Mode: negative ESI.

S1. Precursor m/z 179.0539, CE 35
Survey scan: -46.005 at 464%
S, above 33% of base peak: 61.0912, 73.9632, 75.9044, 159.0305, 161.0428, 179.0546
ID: Ion formula C6H11O6-; adduct and structure open. This scan alone may not settle the call. Elutes at 1403 s.

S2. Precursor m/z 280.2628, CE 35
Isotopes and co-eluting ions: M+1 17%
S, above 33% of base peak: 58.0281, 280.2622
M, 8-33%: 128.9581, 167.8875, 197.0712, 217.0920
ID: Best ion formula, uncertain: C18H34NO-. Much of the strong signal is not assigned to this ion. Elutes at 1422 s.

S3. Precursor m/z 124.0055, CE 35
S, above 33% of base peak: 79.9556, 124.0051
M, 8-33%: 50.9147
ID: Likely inorganic or metal-containing ion. This scan alone may not settle the call. Elutes at 1465 s.

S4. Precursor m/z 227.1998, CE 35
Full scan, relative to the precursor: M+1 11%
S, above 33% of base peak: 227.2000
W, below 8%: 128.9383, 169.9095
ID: Best ion formula, uncertain: C14H27O2-. This scan alone may not settle the call. Elutes at 1451 s.

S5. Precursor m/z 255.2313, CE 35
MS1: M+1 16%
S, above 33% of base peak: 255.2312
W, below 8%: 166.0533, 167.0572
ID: Best ion formula, uncertain: C16H31O2-. This scan alone may not settle the call. Elutes at 1429 s.

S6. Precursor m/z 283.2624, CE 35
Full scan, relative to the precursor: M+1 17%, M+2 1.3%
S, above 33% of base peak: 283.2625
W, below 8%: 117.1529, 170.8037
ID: Ion formula C18H35O2-; adduct and structure open. This scan alone may not settle the call. Elutes at 1458 s.

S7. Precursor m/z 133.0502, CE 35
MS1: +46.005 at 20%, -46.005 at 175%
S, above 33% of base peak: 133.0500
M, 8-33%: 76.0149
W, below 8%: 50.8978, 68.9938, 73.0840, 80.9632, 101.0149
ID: Best ion formula, uncertain: C5H9O4-. Elutes at 1418 s.

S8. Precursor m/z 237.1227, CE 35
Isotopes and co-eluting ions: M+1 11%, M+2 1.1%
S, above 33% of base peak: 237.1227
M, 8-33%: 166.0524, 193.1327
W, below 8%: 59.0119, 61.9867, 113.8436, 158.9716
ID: Best ion formula, uncertain: C12H17N2O3-. This scan alone may not settle the call. Elutes at 1407 s.

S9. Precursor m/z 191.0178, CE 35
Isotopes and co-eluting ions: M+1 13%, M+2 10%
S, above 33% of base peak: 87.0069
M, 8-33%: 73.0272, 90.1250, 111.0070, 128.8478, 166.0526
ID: Best ion formula, uncertain: C6H7O7-. This scan alone may not settle the call. Much of the strong signal is not assigned to this ion. Elutes at 1422 s.

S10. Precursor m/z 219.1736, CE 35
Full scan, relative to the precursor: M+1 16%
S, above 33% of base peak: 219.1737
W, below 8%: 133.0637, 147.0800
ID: Best ion formula, uncertain: C15H23O-. Elutes at 1396 s.

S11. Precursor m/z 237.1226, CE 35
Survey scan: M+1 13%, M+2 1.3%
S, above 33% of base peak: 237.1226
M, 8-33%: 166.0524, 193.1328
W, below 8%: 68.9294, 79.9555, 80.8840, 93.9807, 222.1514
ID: Best ion formula, uncertain: C12H17N2O3-. This scan alone may not settle the call. Elutes at 1432 s.

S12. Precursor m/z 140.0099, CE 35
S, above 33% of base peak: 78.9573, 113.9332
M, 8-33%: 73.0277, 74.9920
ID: Likely inorganic or metal-containing ion. The spectrum may be mixed. Elutes at 1400 s.

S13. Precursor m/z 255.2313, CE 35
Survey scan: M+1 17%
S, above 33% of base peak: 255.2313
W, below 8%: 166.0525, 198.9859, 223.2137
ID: Best ion formula, uncertain: C16H31O2-. Elutes at 1454 s.

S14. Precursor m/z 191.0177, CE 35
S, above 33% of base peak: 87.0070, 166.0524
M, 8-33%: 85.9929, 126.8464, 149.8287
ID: Best ion formula, uncertain: C6H7O7-. Much of the strong signal is not assigned to this ion. Elutes at 1454 s.

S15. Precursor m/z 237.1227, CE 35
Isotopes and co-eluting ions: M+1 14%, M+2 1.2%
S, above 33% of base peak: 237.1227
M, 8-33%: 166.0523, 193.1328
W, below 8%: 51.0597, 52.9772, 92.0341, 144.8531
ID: Best ion formula, uncertain: C12H17N2O3-. This scan alone may not settle the call. Elutes at 1458 s.

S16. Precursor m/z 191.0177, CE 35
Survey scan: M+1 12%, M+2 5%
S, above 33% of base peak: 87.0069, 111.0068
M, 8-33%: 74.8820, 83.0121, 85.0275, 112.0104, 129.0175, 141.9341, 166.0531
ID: Ion formula C6H7O7-; adduct and structure open. This scan alone may not settle the call. Much of the strong signal is not assigned to this ion. Elutes at 1396 s.

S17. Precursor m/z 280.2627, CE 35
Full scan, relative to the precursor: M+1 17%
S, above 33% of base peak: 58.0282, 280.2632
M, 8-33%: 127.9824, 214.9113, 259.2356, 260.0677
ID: Best ion formula, uncertain: C18H34NO-. This scan alone may not settle the call. Much of the strong signal is not assigned to this ion. Elutes at 1480 s.

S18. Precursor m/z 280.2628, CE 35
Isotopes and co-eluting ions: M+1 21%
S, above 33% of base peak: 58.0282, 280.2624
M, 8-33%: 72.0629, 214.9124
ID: Best ion formula, uncertain: C18H34NO-. Much of the strong signal is not assigned to this ion. Elutes at 1447 s.

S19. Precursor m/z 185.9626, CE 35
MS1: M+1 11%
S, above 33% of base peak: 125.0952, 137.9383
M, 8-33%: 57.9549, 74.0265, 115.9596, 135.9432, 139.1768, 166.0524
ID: Likely inorganic or metal-containing ion. Elutes at 1425 s.

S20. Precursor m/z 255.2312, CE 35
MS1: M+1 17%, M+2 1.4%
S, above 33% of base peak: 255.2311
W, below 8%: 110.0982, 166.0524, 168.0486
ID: Best ion formula, uncertain: C16H31O2-. Elutes at 1479 s.

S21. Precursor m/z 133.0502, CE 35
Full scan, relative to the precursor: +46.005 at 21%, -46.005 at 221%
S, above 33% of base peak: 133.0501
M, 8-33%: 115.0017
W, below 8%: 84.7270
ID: Ion formula C5H9O4-; adduct and structure open. This scan alone may not settle the call. Elutes at 1469 s.

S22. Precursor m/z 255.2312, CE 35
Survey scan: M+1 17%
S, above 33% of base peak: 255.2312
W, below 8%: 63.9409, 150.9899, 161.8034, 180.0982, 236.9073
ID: Best ion formula, uncertain: C16H31O2-. Elutes at 1404 s.

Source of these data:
Species: Mus musculus
MS platform: Thermo Q Exactive Orbitrap
Material: fetal brain
Time: embryonic day 15
Health: normal pregnancy (euglycemic)
Genotype: wild type dam
Treatment: 13C-glucose infusion of dam for 3 hours
Title: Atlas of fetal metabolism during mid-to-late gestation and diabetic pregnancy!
